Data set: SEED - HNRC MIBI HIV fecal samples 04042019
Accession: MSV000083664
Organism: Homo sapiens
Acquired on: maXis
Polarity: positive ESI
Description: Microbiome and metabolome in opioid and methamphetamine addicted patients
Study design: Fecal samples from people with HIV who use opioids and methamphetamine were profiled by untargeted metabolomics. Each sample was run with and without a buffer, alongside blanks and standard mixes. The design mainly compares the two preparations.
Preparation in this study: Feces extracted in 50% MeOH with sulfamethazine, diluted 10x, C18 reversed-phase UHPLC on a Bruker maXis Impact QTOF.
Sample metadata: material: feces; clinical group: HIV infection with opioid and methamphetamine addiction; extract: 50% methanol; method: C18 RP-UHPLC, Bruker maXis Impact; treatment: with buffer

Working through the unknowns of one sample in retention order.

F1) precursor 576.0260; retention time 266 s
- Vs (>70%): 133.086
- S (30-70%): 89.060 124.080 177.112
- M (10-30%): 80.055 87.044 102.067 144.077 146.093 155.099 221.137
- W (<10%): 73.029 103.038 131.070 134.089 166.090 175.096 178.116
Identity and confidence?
Small ions: 103.038 C4H7O3+, 89.060 C4H9O2+, 87.044 C4H7O2+, 73.029 C3H5O2+. Often a marker: 89.060 (polyethylene glycol unit); isomers are possible.

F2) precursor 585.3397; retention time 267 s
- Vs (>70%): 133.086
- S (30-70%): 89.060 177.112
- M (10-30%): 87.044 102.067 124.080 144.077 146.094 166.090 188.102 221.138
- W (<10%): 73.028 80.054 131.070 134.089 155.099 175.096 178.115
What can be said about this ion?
Ion formula probably C34H49O8+. The call may need more than this one scan. (p = 0.63).
Peak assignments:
  73.028: C3H5O2+
  87.044: C4H7O2+
  131.070: C6H11O3+
  175.096: C8H15O4+

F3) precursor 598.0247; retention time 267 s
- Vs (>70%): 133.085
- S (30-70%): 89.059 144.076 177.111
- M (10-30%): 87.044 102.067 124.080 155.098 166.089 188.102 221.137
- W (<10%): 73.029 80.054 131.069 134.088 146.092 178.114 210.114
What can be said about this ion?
Small ions: 89.059 C4H9O2+, 87.044 C4H7O2+, 73.029 C3H5O2+. Often a marker: 89.059 (polyethylene glycol unit); isomers are possible.

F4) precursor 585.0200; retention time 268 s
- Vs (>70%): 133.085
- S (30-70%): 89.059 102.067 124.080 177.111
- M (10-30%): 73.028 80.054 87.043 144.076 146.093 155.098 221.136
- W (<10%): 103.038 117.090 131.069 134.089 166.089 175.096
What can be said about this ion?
Small ions: 144.076 C5H10N3O2+, 89.059 C4H9O2+, 87.043 C4H7O2+, 73.028 C3H5O2+. Often a marker: 89.059 (polyethylene glycol unit); isomers are possible.

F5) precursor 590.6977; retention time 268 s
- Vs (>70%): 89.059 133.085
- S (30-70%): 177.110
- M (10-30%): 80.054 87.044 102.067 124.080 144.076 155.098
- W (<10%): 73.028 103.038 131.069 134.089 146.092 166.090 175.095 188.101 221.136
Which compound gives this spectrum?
Small ions: 144.076 C5H10N3O2+, 103.038 C4H7O3+, 89.059 C4H9O2+, 87.044 C4H7O2+, 73.028 C3H5O2+. Often a marker: 89.059 (polyethylene glycol unit); isomers are possible.

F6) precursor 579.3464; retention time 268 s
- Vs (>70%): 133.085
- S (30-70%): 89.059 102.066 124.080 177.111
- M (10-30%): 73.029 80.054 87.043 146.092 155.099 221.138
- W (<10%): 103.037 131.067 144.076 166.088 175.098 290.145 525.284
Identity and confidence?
Small ions: 89.059 C4H9O2+, 87.043 C4H7O2+, 73.029 C3H5O2+. Often a marker: 89.059 (polyethylene glycol unit); isomers are possible.

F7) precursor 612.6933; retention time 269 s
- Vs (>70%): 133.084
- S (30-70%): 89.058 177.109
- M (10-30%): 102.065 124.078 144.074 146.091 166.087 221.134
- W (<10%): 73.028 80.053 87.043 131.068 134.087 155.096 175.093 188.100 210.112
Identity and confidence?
Small ions: 146.091 C5H12N3O2+, 87.043 C4H7O2+, 73.028 C3H5O2+.

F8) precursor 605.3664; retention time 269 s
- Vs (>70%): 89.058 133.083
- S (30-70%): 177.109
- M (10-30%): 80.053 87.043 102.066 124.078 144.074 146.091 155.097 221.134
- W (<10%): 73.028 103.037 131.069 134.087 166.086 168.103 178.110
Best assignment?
Small ions: 89.058 C4H9O2+, 87.043 C4H7O2+, 73.028 C3H5O2+. Often a marker: 89.058 (polyethylene glycol unit); isomers are possible.

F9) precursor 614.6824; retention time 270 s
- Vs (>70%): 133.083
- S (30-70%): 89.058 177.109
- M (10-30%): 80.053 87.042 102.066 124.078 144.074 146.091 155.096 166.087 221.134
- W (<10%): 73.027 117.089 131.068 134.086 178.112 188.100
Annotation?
Small ions: 146.091 C5H12N3O2+, 89.058 C4H9O2+, 73.027 C3H5O2+. Often a marker: 89.058 (polyethylene glycol unit); isomers are possible.

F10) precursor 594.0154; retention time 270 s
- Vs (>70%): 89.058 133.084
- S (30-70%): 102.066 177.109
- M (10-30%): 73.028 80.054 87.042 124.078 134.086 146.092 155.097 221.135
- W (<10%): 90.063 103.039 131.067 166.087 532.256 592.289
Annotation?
Small ions: 103.039 C4H7O3+, 89.058 C4H9O2+, 73.028 C3H5O2+. Often a marker: 89.058 (polyethylene glycol unit); isomers are possible.

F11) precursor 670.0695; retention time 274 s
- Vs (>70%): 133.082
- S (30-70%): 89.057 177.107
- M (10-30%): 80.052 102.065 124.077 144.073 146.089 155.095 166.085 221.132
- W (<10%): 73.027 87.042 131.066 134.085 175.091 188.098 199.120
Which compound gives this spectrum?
Small ions: 102.065 C3H8N3O+, 73.027 C3H5O2+.

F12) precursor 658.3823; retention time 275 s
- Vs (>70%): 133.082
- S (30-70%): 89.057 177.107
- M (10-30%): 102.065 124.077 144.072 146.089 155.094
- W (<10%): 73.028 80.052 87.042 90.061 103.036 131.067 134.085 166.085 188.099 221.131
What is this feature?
Small ions: 124.077 C7H10NO+, 102.065 C3H8N3O+, 73.028 C3H5O2+.

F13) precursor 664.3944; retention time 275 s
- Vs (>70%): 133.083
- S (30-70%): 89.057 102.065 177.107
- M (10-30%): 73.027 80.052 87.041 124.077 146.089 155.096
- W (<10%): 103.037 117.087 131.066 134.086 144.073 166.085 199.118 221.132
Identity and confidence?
Ion formula probably C32H58NO13+. The call may need more than this one scan. Much of the strong signal is not assigned to this ion.

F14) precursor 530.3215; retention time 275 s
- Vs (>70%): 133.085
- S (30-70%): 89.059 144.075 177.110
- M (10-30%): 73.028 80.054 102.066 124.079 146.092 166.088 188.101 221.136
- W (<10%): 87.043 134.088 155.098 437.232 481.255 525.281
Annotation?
Small ions: 89.059 C4H9O2+, 87.043 C4H7O2+, 73.028 C3H5O2+. Often a marker: 89.059 (polyethylene glycol unit); isomers are possible.

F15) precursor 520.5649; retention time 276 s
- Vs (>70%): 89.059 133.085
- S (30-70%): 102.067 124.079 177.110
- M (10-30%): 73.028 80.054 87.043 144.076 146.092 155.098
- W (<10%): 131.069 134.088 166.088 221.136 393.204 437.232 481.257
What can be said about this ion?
Small ions: 144.076 C5H10N3O2+, 89.059 C4H9O2+, 87.043 C4H7O2+, 73.028 C3H5O2+. Often a marker: 89.059 (polyethylene glycol unit); isomers are possible.
